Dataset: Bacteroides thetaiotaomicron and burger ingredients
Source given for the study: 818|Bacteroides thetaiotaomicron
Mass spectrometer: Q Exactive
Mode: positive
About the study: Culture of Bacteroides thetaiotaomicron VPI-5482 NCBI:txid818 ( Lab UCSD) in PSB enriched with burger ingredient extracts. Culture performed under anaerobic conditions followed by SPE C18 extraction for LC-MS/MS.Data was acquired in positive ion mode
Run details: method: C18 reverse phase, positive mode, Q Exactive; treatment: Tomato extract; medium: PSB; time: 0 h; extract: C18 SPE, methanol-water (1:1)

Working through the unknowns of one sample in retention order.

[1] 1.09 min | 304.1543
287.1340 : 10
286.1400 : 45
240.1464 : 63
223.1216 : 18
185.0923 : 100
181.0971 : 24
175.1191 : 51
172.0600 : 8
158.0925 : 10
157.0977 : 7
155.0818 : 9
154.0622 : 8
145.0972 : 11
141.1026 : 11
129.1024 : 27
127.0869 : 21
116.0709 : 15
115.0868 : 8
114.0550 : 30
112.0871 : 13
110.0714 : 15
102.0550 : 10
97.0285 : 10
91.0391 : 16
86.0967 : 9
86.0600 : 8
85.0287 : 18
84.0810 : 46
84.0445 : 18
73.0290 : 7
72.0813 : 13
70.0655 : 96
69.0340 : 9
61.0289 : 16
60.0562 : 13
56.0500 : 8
Low-mass fragments fit 158.0925 C6H12N3O2+, 157.0977 C7H13N2O2+, 155.0818 C7H11N2O2+, 145.0972 C6H13N2O2+, 141.1026 C7H13N2O+, 129.1024 C6H13N2O+, 127.0869 C6H11N2O+, 116.0709 C5H10NO2+, 115.0868 C5H11N2O+, 114.0550 C5H8NO2+, 112.0871 C5H10N3+, 110.0714 C5H8N3+, 102.0550 C4H8NO2+, 97.0285 C5H5O2+, 91.0391 C3H7O3+, 86.0967 C5H12N+, 86.0600 C4H8NO+, 85.0287 C4H5O2+, 84.0810 C5H10N+, 84.0445 C4H6NO+, 73.0290 C3H5O2+, 72.0813 C4H10N+, 70.0655 C4H8N+, 69.0340 C4H5O+, 61.0289 C2H5O2+, 56.0500 C3H6N+.

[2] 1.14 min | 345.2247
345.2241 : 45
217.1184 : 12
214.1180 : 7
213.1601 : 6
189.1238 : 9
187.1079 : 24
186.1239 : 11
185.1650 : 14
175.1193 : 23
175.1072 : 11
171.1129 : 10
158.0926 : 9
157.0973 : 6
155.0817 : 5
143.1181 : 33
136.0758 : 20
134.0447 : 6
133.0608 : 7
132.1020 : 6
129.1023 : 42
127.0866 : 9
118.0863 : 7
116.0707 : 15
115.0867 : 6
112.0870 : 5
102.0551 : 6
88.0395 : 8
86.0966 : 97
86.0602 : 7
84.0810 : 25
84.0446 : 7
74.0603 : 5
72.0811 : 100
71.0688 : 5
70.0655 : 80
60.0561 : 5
C14H29N6O4+; most likely C14H28N6O4 as [M+H]+. No structure assigned. Estimated probability 0.73.
Peak assignments: 345.2241 C14H29N6O4+ precursor | 217.1184 C9H17N2O4+ | 214.1180 C9H16N3O3+ | 213.1601 C11H21N2O2+ | 189.1238 C8H17N2O3+ | 187.1079 C8H15N2O3+ | 186.1239 C8H16N3O2+ | 185.1650 C10H21N2O+ | 175.1193 C6H15N4O2+ | 175.1072 C7H15N2O3+ | 171.1129 C8H15N2O2+ | 158.0926 C6H12N3O2+ | 157.0973 C7H13N2O2+ | 155.0817 C7H11N2O2+ | 143.1181 C7H15N2O+ | 136.0758 C8H10NO+ | 134.0447 C4H8NO4+ | 133.0608 C4H9N2O3+ | 132.1020 C6H14NO2+ | 129.1023 C6H13N2O+ | 127.0866 C6H11N2O+ | 118.0863 C5H12NO2+ | 116.0707 C5H10NO2+ | 115.0867 C5H11N2O+ | 112.0870 C5H10N3+ | 102.0551 C4H8NO2+ | 88.0395 C3H6NO2+ | 86.0966 C5H12N+ | 86.0602 C4H8NO+ | 84.0810 C5H10N+ | 84.0446 C4H6NO+ | 74.0603 C3H8NO+ | 72.0811 C4H10N+ | 70.0655 C4H8N+

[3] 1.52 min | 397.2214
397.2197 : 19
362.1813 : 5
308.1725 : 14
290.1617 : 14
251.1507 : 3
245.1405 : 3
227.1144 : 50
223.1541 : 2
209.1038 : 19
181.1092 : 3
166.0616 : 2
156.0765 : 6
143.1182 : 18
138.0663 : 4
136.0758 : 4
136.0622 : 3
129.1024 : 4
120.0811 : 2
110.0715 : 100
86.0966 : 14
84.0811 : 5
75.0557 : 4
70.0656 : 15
C17H29N6O5+; most likely C17H28N6O5 as [M+H]+. No structure assigned. Class: Polypeptides. Estimated probability 0.80.
Peak assignments: 397.2197 C17H29N6O5+ precursor | 308.1725 C14H22N5O3+ (C3H7NO2 lost) | 290.1617 C14H20N5O2+ | 227.1144 C9H15N4O3+ | 209.1038 C9H13N4O2+ | 156.0765 C6H10N3O2+ | 143.1182 C7H15N2O+ | 138.0663 C6H8N3O+ | 129.1024 C6H13N2O+ | 110.0715 C5H8N3+ | 86.0966 C5H12N+ | 84.0811 C5H10N+ | 70.0656 C4H8N+

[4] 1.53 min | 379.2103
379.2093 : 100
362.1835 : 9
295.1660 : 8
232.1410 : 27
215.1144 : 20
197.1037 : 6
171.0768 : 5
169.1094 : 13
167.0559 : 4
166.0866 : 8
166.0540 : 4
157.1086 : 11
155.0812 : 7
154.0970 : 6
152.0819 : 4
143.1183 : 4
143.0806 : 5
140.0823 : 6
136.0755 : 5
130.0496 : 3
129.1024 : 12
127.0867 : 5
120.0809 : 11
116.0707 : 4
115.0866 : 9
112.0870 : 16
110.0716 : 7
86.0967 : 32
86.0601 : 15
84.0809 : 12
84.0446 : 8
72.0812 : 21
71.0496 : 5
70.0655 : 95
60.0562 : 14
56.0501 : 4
Likely Arg-Gly-Phe, NC(N)=NCCCC(N)C(=O)NCC(=O)NC(Cc1ccccc1)C(=O)O or a close isomer (C17H26N6O4, [M+H]+). Class: Polypeptides. Estimated probability 0.70.
Peak assignments: 379.2093 C17H27N6O4+ precursor | 362.1835 C17H24N5O4+ (NH3 lost) | 232.1410 C8H18N5O3+ | 215.1144 C8H15N4O3+ | 197.1037 C8H13N4O2+ | 171.0768 C7H11N2O3+ | 169.1094 C7H13N4O+ | 167.0559 C6H7N4O2+ | 166.0866 C9H12NO2+ | 157.1086 C6H13N4O+ | 155.0812 C7H11N2O2+ | 154.0970 C7H12N3O+ | 140.0823 C6H10N3O+ | 136.0755 C8H10NO+ | 129.1024 C6H13N2O+ | 127.0867 C6H11N2O+ | 120.0809 C8H10N+ | 116.0707 C5H10NO2+ | 115.0866 C5H11N2O+ | 112.0870 C5H10N3+ | 110.0716 C5H8N3+ | 86.0967 C5H12N+ | 86.0601 C4H8NO+ | 84.0809 C5H10N+ | 84.0446 C4H6NO+ | 72.0812 C4H10N+ | 71.0496 C4H7O+ | 70.0655 C4H8N+ | 56.0501 C3H6N+
Candidates for C17H26N6O4 [M+H]+, with the chance of each: Arg-Gly-Phe, NC(N)=NCCCC(N)C(=O)NCC(=O)NC(Cc1ccccc1)C(=O)O, p=70% | other, p=30%

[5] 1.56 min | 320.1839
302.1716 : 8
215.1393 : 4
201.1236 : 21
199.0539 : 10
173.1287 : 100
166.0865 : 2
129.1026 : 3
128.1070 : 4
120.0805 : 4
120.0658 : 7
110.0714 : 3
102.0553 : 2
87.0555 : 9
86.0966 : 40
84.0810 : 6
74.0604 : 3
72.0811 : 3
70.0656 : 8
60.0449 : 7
Low-mass fragments fit 173.1287 C8H17N2O2+, 120.0658 C4H10NO3+, 87.0555 C3H7N2O+, 86.0966 C5H12N+, 84.0810 C5H10N+, 70.0656 C4H8N+, 60.0449 C2H6NO+.

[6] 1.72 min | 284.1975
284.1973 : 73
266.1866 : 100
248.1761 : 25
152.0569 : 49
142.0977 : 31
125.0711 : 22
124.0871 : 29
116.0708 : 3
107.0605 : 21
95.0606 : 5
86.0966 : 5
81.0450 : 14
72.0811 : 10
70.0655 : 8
C14H26N3O3+; most likely C14H25N3O3 as [M+H]+. No structure assigned. A better scan would help confirm this. Estimated probability 0.87.
Peak assignments: 284.1973 C14H26N3O3+ precursor | 266.1866 C14H24N3O2+ (H2O lost) | 248.1761 C14H22N3O+ (2 H2O lost) | 142.0977 C6H12N3O+ | 125.0711 C6H9N2O+ | 124.0871 C6H10N3+ | 107.0605 C6H7N2+ | 95.0606 C5H7N2+ | 86.0966 C5H12N+ | 81.0450 C4H5N2+ | 72.0811 C4H10N+ | 70.0655 C4H8N+

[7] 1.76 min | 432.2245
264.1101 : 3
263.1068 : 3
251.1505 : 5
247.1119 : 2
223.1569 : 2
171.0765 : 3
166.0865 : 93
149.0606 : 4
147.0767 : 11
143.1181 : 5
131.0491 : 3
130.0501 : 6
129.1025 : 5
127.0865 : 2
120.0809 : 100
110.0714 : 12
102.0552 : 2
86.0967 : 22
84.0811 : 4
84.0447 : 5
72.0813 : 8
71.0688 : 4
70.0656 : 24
Ion formula probably C21H30N5O5+. This spectrum alone may not be enough to confirm it. Estimated probability 0.61.
Peak assignments: 251.1505 C12H19N4O2+ | 166.0865 C9H12NO2+ | 147.0767 C5H11N2O3+ | 143.1181 C7H15N2O+ | 130.0501 C5H8NO3+ | 129.1025 C6H13N2O+ | 120.0809 C8H10N+ | 110.0714 C5H8N3+ | 86.0967 C5H12N+ | 84.0811 C5H10N+ | 84.0447 C4H6NO+ | 72.0813 C4H10N+ | 70.0656 C4H8N+

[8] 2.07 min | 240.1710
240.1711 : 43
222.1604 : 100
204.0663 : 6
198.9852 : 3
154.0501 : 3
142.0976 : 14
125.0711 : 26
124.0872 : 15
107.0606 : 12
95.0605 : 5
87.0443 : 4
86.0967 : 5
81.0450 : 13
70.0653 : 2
Likely CCCCCC(=O)NC(CO)Cc1cnc[nH]1 (C12H21N3O2, [M+H]+). Class: Fatty Acyls. Estimated probability 0.72.
Peak assignments: 240.1711 C12H22N3O2+ precursor | 222.1604 C12H20N3O+ (H2O lost) | 142.0976 C6H12N3O+ from *NC(CO)Cc1cnc[nH]1 | 125.0711 C6H9N2O+ from *C(CO)Cc1cnc[nH]1 | 124.0872 C6H10N3+ | 107.0606 C6H7N2+ | 95.0605 C5H7N2+ | 86.0967 C5H12N+ | 81.0450 C4H5N2+ from *Cc1cnc[nH]1
Candidates for C12H21N3O2 [M+H]+, with the chance of each: CCCCCC(=O)NC(CO)Cc1cnc[nH]1, p=72% | other, p=28%

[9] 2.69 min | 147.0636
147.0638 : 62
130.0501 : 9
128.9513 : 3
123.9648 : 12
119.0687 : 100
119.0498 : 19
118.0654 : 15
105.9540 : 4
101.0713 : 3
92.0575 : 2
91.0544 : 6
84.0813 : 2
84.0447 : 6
The ion is C9H8NO+. What was isolated is the M+1 isotope of that ion.

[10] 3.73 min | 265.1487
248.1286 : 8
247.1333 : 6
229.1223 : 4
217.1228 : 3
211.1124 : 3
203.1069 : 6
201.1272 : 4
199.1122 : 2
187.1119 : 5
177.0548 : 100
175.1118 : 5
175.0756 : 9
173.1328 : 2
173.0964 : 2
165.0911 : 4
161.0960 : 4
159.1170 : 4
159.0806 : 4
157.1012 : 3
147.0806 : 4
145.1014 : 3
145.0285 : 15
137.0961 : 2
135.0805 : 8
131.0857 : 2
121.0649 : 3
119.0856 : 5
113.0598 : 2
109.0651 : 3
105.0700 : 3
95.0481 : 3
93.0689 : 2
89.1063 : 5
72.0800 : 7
Not annotated.

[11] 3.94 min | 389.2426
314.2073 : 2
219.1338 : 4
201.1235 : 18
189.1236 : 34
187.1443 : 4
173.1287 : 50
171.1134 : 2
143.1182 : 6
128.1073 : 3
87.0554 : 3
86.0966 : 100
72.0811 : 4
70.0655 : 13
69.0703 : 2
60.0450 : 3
Formula candidates: C22H33N2O4+ 0.18. Low-mass fragments fit 173.1287 C8H17N2O2+, 143.1182 C7H15N2O+, 86.0966 C5H12N+, 70.0655 C4H8N+.

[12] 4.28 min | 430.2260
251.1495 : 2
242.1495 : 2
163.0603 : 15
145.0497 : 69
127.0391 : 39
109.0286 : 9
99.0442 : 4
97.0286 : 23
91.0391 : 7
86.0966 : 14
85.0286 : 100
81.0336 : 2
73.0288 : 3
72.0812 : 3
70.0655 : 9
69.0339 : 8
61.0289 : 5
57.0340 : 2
Formula candidates: C21H36NO6S+ 0.85. Assuming C21H36NO6S+: fragments: 163.0603 C6H11O5+, 145.0497 C6H9O4+, 127.0391 C6H7O3+, 109.0286 C6H5O2+, 97.0286 C5H5O2+, 91.0391 C3H7O3+, 86.0966 C5H12N+, 85.0286 C4H5O2+, 70.0655 C4H8N+, 69.0339 C4H5O+, 61.0289 C2H5O2+.

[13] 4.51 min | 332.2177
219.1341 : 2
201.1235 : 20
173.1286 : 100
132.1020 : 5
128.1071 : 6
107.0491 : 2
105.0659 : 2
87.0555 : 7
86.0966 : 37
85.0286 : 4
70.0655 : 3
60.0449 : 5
[M+H]+ of C15H29N3O5; a weak lead is Ser-Ile-Leu, CCC(C)C(NC(=O)C(N)CO)C(=O)NC(CC(C)C)C(=O)O or something close to it. Class: Carboxylic acids and derivatives. Estimated probability 0.51.
Peak assignments: 201.1235 C9H17N2O3+ | 173.1286 C8H17N2O2+ | 132.1020 C6H14NO2+ | 128.1071 C7H14NO+ | 87.0555 C3H7N2O+ | 86.0966 C5H12N+ | 60.0449 C2H6NO+
Candidates for C15H29N3O5 [M+H]+, with the chance of each: Ser-Ile-Ile, CCC(C)C(NC(=O)C(NC(=O)C(N)CO)C(C)CC)C(=O)O, p=16% | Ser-Ile-Leu, CCC(C)C(NC(=O)C(N)CO)C(=O)NC(CC(C)C)C(=O)O, p=10% | Ser-Leu-Leu, CC(C)CC(NC(=O)C(CC(C)C)NC(=O)C(N)CO)C(=O)O, p=4% | Ser-Leu-Ile, CCC(C)C(NC(=O)C(CC(C)C)NC(=O)C(N)CO)C(=O)O, p=4% | other, p=66%

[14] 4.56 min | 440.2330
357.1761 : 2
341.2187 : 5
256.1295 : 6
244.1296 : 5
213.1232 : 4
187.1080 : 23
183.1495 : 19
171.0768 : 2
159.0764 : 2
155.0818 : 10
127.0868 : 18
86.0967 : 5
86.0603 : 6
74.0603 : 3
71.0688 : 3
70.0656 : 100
Formula candidates: C20H34N5O4S+ 0.21. Low-mass fragments fit 155.0818 C7H11N2O2+, 127.0868 C6H11N2O+, 86.0603 C4H8NO+, 70.0656 C4H8N+.

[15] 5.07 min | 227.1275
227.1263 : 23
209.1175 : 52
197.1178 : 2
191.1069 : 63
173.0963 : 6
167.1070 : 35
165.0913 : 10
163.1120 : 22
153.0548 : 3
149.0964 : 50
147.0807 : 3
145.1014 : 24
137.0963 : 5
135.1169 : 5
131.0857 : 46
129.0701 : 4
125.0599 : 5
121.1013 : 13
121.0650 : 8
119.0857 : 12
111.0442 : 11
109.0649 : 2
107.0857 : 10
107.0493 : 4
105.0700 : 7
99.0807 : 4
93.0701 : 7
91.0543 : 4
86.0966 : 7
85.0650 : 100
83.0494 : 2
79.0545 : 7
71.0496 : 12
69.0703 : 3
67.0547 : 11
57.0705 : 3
Likely 12-hydroxyjasmonic acid, O=C(O)CC1CCC(=O)C1CC=CCCO (C12H18O4, [M+H]+). Class: Fatty Acyls. Estimated probability 0.87.
Peak assignments: 227.1263 C12H19O4+ precursor | 209.1175 C12H17O3+ (H2O lost) | 191.1069 C12H15O2+ (2 H2O lost) | 173.0963 C12H13O+ (3 H2O lost) | 167.1070 C10H15O2+ from *C1CCC(=O)C1CC=CCCO | 165.0913 C10H13O2+ (C2H6O2 lost) | 163.1120 C11H15O+ (CH2O2 + H2O lost) | 149.0964 C10H13O+ (C2H6O3 lost) | 145.1014 C11H13+ (CH6O4 lost) | 137.0963 C9H13O+ (C3H6O3 lost) | 135.1169 C10H15+ (C2H4O4 lost) | 131.0857 C10H11+ (C2H8O4 lost) | 125.0599 C7H9O2+ | 121.1013 C9H13+ | 121.0650 C8H9O+ | 119.0857 C9H11+ | 111.0442 C6H7O2+ | 107.0857 C8H11+ | 105.0700 C8H9+ | 93.0701 C7H9+ | 85.0650 C5H9O+ from *CC=CCCO | 79.0545 C6H7+ | 71.0496 C4H7O+ from *C=CCCO | 67.0547 C5H7+
Candidates for C12H18O4 [M+H]+, with the chance of each: 12-hydroxyjasmonic acid, O=C(O)CC1CCC(=O)C1CC=CCCO, p=87% | 5-[2-(5-acetyloxolan-2-yl)ethyl]oxolan-2-one, CC(=O)C1CCC(CCC2CCC(=O)O2)O1, p=3% | other, p=10%

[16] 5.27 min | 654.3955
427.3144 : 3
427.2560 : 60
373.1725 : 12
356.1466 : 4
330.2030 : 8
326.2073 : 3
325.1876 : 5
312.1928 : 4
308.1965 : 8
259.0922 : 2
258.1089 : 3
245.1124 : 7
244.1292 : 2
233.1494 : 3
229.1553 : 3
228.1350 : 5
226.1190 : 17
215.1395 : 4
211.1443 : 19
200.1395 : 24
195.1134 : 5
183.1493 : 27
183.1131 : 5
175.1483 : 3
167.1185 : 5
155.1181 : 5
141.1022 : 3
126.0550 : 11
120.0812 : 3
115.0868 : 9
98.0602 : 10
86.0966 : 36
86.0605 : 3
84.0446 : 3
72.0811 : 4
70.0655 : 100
Ion formula probably C34H52N7O6+. Estimated probability 0.56.
Peak assignments: 427.2560 C20H35N4O6+ | 356.1466 C16H18N7O3+ | 325.1876 C15H25N4O4+ | 308.1965 C16H26N3O3+ | 228.1350 C10H18N3O3+ | 226.1190 C10H16N3O3+ | 215.1395 C10H19N2O3+ | 211.1443 C11H19N2O2+ | 200.1395 C9H18N3O2+ | 195.1134 C10H15N2O2+ | 183.1493 C10H19N2O+ | 183.1131 C9H15N2O2+ | 167.1185 C9H15N2O+ | 155.1181 C8H15N2O+ | 126.0550 C6H8NO2+ | 115.0868 C5H11N2O+ | 98.0602 C5H8NO+ | 86.0966 C5H12N+ | 70.0655 C4H8N+
